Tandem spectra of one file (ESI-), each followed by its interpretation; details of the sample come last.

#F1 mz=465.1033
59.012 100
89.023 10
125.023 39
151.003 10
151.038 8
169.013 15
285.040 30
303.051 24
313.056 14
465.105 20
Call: Losses from the precursor: C6H10O5 to 303.051, C6H12O6 to 285.040. Collision energy 27.5.

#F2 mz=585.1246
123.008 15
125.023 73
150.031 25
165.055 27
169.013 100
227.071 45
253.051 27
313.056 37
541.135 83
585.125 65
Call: Tentatively O=C(O)Oc1cc(O)cc(C=Cc2ccc(OC3OC(COC(=O)c4cc(O)c(O)c(O)c4)C(O)C(O)C3O)cc2)c1 or a related isomer (C28H26O14, [M-H]-). Collision energy 27.5.
Peak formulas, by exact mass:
- 150.031 C8H6O3-•
- 165.055 C9H9O3-
- 169.013 C7H5O5-
- 227.071 C14H11O3-
- 253.051 C15H9O4-
- 313.056 C13H13O9-
- 541.135 C27H25O12- (loss of CO2)
- 585.125 precursor

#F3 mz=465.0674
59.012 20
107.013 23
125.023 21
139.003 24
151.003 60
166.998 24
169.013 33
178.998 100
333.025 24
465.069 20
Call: Losses from the precursor: C5H8O4 to 333.025. Collision energy 27.5.

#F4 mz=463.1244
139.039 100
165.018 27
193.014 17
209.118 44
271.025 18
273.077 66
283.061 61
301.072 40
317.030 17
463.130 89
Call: Losses from the precursor: C6H10O5 to 301.072, C6H12O6 to 283.061. Collision energy 27.5.

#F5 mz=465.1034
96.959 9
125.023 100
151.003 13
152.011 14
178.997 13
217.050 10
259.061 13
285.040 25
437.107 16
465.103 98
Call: Best ion formula, uncertain: C21H21O12-. This spectrum alone may not be enough to confirm it. Collision energy 27.5.

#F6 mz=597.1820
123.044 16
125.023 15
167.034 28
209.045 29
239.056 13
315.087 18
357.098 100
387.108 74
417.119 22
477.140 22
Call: [M-H]- of C27H34O15; best candidate, uncertain: Phloretin + C-Hex, C-Hex, O=C(CCc1ccc(O)cc1)c1c(O)c(C2OC(CO)C(O)C(O)C2O)c(O)c(C2OC(CO)C(O)C(O)C2O)c1O. Collision energy 27.5.
Structure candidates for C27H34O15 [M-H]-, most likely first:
- Phloretin + C-Hex, C-Hex, O=C(CCc1ccc(O)cc1)c1c(O)c(C2OC(CO)C(O)C(O)C2O)c(O)c(C2OC(CO)C(O)C(O)C2O)c1O, p=53%
- none of these, p=47%
Peak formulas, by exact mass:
- 167.034 C8H7O4-
- 209.045 C10H9O5-
- 239.056 C11H11O6-
- 315.087 C17H15O6-
- 357.098 C19H17O7-
- 387.108 C20H19O8-
- 417.119 C21H21O9- (loss of C6H12O6)
- 477.140 C23H25O11- (loss of C4H8O4)

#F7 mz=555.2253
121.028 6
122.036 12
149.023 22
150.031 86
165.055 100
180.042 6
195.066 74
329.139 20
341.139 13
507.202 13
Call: Low-mass fragments fit 150.031 C6H4N3O2-, 122.036 C5H4N3O-. Collision energy 27.5.

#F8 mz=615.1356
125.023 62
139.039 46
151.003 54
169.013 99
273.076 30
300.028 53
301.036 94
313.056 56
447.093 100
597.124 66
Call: Ion C29H27O15-, likely [M-H]- of C29H28O15; structure open. Collision energy 27.5.
Peak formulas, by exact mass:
- 273.076 C15H13O5-
- 300.028 C15H8O7-•
- 301.036 C15H9O7-
- 313.056 C13H13O9-
- 447.093 C21H19O11- (loss of C8H8O4)
- 597.124 C29H25O14- (loss of H2O)

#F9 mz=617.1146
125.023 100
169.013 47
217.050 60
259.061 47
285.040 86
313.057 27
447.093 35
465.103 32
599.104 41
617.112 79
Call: Composition C28H25O16-; not identified further. Collision energy 27.5.
Peak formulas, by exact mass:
- 169.013 C7H5O5-
- 217.050 C12H9O4-
- 259.061 C14H11O5-
- 285.040 C15H9O6-
- 313.057 C13H13O9-
- 447.093 C21H19O11- (loss of C7H6O5)
- 465.103 C21H21O12- (loss of C7H4O4)
- 599.104 C28H23O15- (loss of H2O)
- 617.112 precursor

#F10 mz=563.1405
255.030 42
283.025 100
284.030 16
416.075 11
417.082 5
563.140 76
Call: Tentatively CC1OC(Oc2c(-c3ccc(O)cc3)oc3cc(OC4OCC(O)C(O)C4O)cc(O)c3c2=O)C(O)C(O)C1O or a related isomer (C26H28O14, [M-H]-). Collision energy 27.5.
Structure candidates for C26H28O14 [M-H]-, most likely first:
- Kaenpferol 3-xyloside 7-rhamnoside, CC1OC(Oc2cc(O)c3c(=O)c(OC4OCC(O)C(O)C4O)c(-c4ccc(O)cc4)oc3c2)C(O)C(O)C1O, p=20%
- Kaempferol 3-arabinofuranoside-7-rhamnoside, CC1OC(Oc2cc(O)c3c(=O)c(OC4OC(CO)C(O)C4O)c(-c4ccc(O)cc4)oc3c2)C(O)C(O)C1O, p=17%
- kaempferol 3-O-apiofuranosyl-7-O-rhamnopyranoside, CC1OC(Oc2cc(O)c3c(=O)c(OC4OCC(O)(CO)C4O)c(-c4ccc(O)cc4)oc3c2)C(O)C(O)C1O, p=7%
- CC1OC(Oc2c(-c3ccc(O)cc3)oc3cc(OC4OCC(O)C(O)C4O)cc(O)c3c2=O)C(O)C(O)C1O, p=6%
- CC(O)C1OC(Oc2cc(O)c3c(=O)c(OC4OC(CO)C(O)C4O)c(-c4ccc(O)cc4)oc3c2)C(O)C1O, p=3%
- none of these, p=47%
Peak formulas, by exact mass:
- 416.075 C20H16O10-•
- 417.082 C20H17O10- (loss of C6H10O4)
- 563.140 precursor

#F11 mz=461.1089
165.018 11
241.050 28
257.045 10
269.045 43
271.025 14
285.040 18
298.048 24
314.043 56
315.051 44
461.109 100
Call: Tentatively methyl-quercitrin, Cc1c(O)cc2oc(-c3ccc(O)c(O)c3)c(OC3OC(C)C(O)C(O)C3O)c(=O)c2c1O or a related isomer (C22H22O11, [M-H]-). Class: Flavonoids. Collision energy 27.5.
Structure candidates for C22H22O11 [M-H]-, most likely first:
- methyl-quercitrin, Cc1c(O)cc2oc(-c3ccc(O)c(O)c3)c(OC3OC(C)C(O)C(O)C3O)c(=O)c2c1O, p=11%
- Cc1c(O)cc(O)c2c(=O)c(OC3OC(C)C(O)C(O)C3O)c(-c3ccc(O)c(O)c3)oc12 (in silico), p=5%
- none of these, p=84%
Peak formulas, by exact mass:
- 241.050 C14H9O4-
- 257.045 C14H9O5-
- 269.045 C15H9O5- (loss of C7H12O6)
- 285.040 C15H9O6- (loss of C7H12O5)
- 298.048 C16H10O6-•
- 314.043 C16H10O7-•
- 315.051 C16H11O7- (loss of C6H10O4)
- 461.109 precursor

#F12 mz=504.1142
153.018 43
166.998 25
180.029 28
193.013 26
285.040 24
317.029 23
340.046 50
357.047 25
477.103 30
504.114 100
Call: Best ion formula, uncertain: C23H22NO12-. Collision energy 27.5.
Peak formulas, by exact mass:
- 180.029 C8H6NO4-
- 285.040 C15H9O6-
- 340.046 C17H10NO7- (loss of C6H12O5)
- 357.047 C14H13O11- (loss of C9H9NO)
- 477.103 C22H21O12- (loss of HCN)
- 504.114 precursor

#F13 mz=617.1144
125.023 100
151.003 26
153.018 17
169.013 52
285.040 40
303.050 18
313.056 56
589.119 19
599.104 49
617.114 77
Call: Ion C28H25O16-, likely [M-H]- of C28H26O16; structure open. Collision energy 27.5.
Structure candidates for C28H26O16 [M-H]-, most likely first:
- O=C(OCC1OC(Oc2cc(O)c3c(c2)OC(c2ccc(O)c(O)c2)C(O)C3=O)C(O)C(O)C1O)c1cc(O)c(O)c(O)c1 (in silico), p=10%
- none of these, p=90%
Peak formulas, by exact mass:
- 169.013 C7H5O5-
- 285.040 C15H9O6-
- 303.050 C15H11O7-
- 313.056 C13H13O9-
- 589.119 C27H25O15- (loss of CO)
- 599.104 C28H23O15- (loss of H2O)
- 617.114 precursor

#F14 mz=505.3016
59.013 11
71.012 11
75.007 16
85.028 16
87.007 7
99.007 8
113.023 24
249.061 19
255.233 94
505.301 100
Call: Best ion formula, uncertain: C25H45O10-. This spectrum alone may not be enough to confirm it. Collision energy 27.5.
Peak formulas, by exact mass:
- 249.061 C9H13O8-
- 255.233 C16H31O2-
- 505.301 precursor

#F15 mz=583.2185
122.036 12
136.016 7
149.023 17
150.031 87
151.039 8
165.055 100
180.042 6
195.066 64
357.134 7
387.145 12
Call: Low-mass fragments fit 150.031 C6H4N3O2-, 122.036 C5H4N3O-. Collision energy 27.5.

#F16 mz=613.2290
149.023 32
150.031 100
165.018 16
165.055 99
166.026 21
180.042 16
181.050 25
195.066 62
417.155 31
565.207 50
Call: Ranked ion formulas (unconfirmed): C26H30FN10O7- (100% of fragment height). If right, neutral C26H31FN10O7, [M-H]-. Low-mass fragments fit 166.026 C6H4N3O3-, 150.031 C6H4N3O2-. Collision energy 27.5.

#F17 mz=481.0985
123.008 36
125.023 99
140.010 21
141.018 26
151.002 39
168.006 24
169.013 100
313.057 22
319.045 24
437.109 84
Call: Losses from the precursor: CO2 to 437.109, C6H10O5 to 319.045. Collision energy 27.5.

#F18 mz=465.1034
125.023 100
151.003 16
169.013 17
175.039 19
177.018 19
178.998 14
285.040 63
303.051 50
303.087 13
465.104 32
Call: Losses from the precursor: C6H10O5 to 303.051, C6H12O6 to 285.040. Collision energy 27.5.

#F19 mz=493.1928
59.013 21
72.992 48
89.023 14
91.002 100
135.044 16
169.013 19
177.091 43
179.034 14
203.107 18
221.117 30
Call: Composition C21H33O13-; not identified further. Collision energy 27.5.

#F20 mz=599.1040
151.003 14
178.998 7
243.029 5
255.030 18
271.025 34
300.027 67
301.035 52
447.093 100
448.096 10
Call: Ion C28H23O15-, likely [M-H]- of C28H24O15; structure open. Collision energy 27.5.
Structure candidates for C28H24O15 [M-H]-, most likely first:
- CC1OC(Oc2c(-c3ccc(O)c(O)c3)oc3cc(O)cc(OC(=O)c4cc(O)c(O)c(O)c4)c3c2=O)C(O)C(O)C1O, p=16%
- none of these, p=84%
Peak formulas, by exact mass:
- 243.029 C13H7O5-
- 300.027 C15H8O7-•
- 301.035 C15H9O7-
- 447.093 C21H19O11- (loss of C7H4O4)

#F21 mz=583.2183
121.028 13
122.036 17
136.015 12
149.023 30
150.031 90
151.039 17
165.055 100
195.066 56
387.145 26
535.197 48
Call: Low-mass fragments fit 150.031 C6H4N3O2-, 122.036 C5H4N3O-. Collision energy 27.5.

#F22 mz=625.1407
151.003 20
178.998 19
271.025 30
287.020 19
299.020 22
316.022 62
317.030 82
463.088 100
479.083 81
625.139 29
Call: Tentatively CC1OC(OC2C(O)C(CO)OC(Oc3c(-c4cc(O)c(O)c(O)c4)oc4cc(O)cc(O)c4c3=O)C2O)C(O)C(O)C1O or a related isomer (C27H30O17, [M-H]-). Collision energy 27.5.
Peak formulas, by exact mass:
- 316.022 C15H8O8-•
- 317.030 C15H9O8-
- 463.088 C21H19O12- (loss of C6H10O5)
- 479.083 C21H19O13- (loss of C6H10O4)
- 625.139 precursor

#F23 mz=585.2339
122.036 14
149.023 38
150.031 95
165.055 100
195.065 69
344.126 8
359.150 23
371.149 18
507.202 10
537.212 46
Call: Tentatively COc1cc(C(O)C(CO)Oc2c(OC)cc(C3Oc4c(OC)cc(CCCO)cc4C3CO)cc2OC)ccc1O or a related isomer (C31H38O11, [M-H]-). Collision energy 27.5.
Structure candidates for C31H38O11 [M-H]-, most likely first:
- COc1cc(C(O)C(CO)Oc2c(OC)cc(C3Oc4c(OC)cc(CCCO)cc4C3CO)cc2OC)ccc1O, p=28%
- none of these, p=72%
Peak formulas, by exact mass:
- 165.055 C9H9O3-
- 195.065 C10H11O4-
- 359.150 C20H23O6-
- 371.149 C21H23O6-
- 507.202 C29H31O8- (loss of C2H6O3)
- 537.212 C30H33O9- (loss of CH4O2)

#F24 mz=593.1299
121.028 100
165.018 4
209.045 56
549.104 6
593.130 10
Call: Ion C30H25O13-, likely [M-H]- of C30H26O13; structure open. Collision energy 27.5.

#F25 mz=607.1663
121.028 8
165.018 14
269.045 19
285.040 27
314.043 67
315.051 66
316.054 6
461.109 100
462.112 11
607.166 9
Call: Tentatively COc1ccc(-c2oc3cc(OC4OC(C)C(O)C(O)C4O)cc(O)c3c(=O)c2OC2OC(C)C(O)C(O)C2O)cc1O or a related isomer (C28H32O15, [M-H]-). Collision energy 27.5.
Peak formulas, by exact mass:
- 269.045 C15H9O5-
- 285.040 C15H9O6-
- 314.043 C16H10O7-•
- 315.051 C16H11O7-
- 461.109 C22H21O11- (loss of C6H10O4)
- 607.166 precursor

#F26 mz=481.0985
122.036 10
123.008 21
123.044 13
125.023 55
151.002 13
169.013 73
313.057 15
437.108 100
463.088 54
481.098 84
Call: Losses from the precursor: H2O to 463.088, CO2 to 437.108. Low-mass fragments fit 122.036 C5H4N3O-. Collision energy 27.5.

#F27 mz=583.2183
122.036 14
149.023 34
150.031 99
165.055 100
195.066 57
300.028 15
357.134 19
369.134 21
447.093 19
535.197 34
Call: Tentatively buddlenol B, COc1cc(C(O)C(CO)Oc2c(OC)cc(C3Oc4c(OC)cc(C=CCO)cc4C3CO)cc2OC)ccc1O or a related isomer (C31H36O11, [M-H]-). Collision energy 27.5.
Structure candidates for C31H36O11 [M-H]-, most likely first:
- buddlenol B, COc1cc(C(O)C(CO)Oc2c(OC)cc(C3Oc4c(OC)cc(C=CCO)cc4C3CO)cc2OC)ccc1O, p=35%
- Ficusesquilignan A, COc1cc(C(O)C(CO)Oc2ccc(C3OCC4C(c5cc(OC)c(O)c(OC)c5)OCC34)cc2OC)ccc1O, p=3%
- none of these, p=62%
Peak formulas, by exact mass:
- 149.023 C8H5O3-
- 150.031 C8H6O3-•
- 165.055 C9H9O3-
- 195.066 C10H11O4-
- 300.028 C15H8O7-•
- 357.134 C20H21O6-
- 369.134 C21H21O6-
- 447.093 C21H19O11- (loss of C10H16)
- 535.197 C30H31O9- (loss of CH4O2)

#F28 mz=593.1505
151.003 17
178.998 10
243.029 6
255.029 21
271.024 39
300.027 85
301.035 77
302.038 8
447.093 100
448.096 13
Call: Tentatively CC1OC(Oc2ccc(-c3oc4cc(O)cc(O)c4c(=O)c3OC3OC(C)C(O)C(O)C3O)cc2O)C(O)C(O)C1O or a related isomer (C27H30O15, [M-H]-). Collision energy 27.5.
Peak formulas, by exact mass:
- 243.029 C13H7O5-
- 300.027 C15H8O7-•
- 301.035 C15H9O7-
- 447.093 C21H19O11- (loss of C6H10O4)

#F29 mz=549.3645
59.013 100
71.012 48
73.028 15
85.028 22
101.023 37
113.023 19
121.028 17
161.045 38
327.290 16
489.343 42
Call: Best ion formula, uncertain: C28H53O10-. This spectrum alone may not be enough to confirm it. Collision energy 27.5.

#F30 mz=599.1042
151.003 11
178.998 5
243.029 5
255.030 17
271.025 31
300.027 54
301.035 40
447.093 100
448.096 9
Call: Ion C28H23O15-, likely [M-H]- of C28H24O15; structure open. Class: Flavonoids. Collision energy 27.5.
Structure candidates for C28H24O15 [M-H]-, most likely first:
- CC1OC(Oc2c(-c3ccc(O)c(O)c3)oc3cc(O)cc(OC(=O)c4cc(O)c(O)c(O)c4)c3c2=O)C(O)C(O)C1O, p=16%
- none of these, p=84%
Peak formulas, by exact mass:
- 243.029 C13H7O5-
- 300.027 C15H8O7-•
- 301.035 C15H9O7-
- 447.093 C21H19O11- (loss of C7H4O4)

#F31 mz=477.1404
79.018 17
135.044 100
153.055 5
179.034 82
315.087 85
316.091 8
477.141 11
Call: Losses from the precursor: C6H10O5 to 315.087. Collision energy 27.5.

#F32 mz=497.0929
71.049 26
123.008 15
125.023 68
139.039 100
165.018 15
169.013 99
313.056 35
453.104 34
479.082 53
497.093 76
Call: Ranked ion formulas (unconfirmed): C15H22N4O13P- (97% of fragment height). Losses from the precursor: H2O to 479.082, CO2 to 453.104. Collision energy 27.5.

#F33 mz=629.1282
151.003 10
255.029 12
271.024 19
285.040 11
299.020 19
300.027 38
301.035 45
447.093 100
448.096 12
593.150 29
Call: Likely Quercetin-3,7-O-alpha-L-dirhamnopyranoside, CC1OC(Oc2cc(O)c3c(=O)c(OC4OC(C)C(O)C(O)C4O)c(-c4ccc(O)c(O)c4)oc3c2)C(O)C(O)C1O or a close isomer (C27H30O15, [M+Cl]-). Collision energy 27.5.
Structure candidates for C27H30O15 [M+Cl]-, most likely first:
- Quercetin-3,7-O-alpha-L-dirhamnopyranoside, CC1OC(Oc2cc(O)c3c(=O)c(OC4OC(C)C(O)C(O)C4O)c(-c4ccc(O)c(O)c4)oc3c2)C(O)C(O)C1O, p=75%
- CC1OC(Oc2cc(-c3oc4cc(O)cc(O)c4c(=O)c3OC3OC(C)C(O)C(O)C3O)ccc2O)C(O)C(O)C1O, p=4%
- none of these, p=21%
Peak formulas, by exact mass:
- 285.040 C15H9O6-
- 300.027 C15H8O7-•
- 301.035 C15H9O7-
- 447.093 C21H19O11- (loss of C6H11ClO4)
- 593.150 C27H29O15- (loss of HCl)

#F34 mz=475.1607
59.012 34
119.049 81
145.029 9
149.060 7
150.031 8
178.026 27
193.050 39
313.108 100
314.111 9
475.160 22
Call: Losses from the precursor: C6H10O5 to 313.108. Low-mass fragments fit 150.031 C6H4N3O2-. Collision energy 27.5.

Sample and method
Source given for the study: Cheniella glauca
MS platform: Q Exactive
Data set: Reference metabolome of Cheniella glauca, several tissues, redundant spectra removed
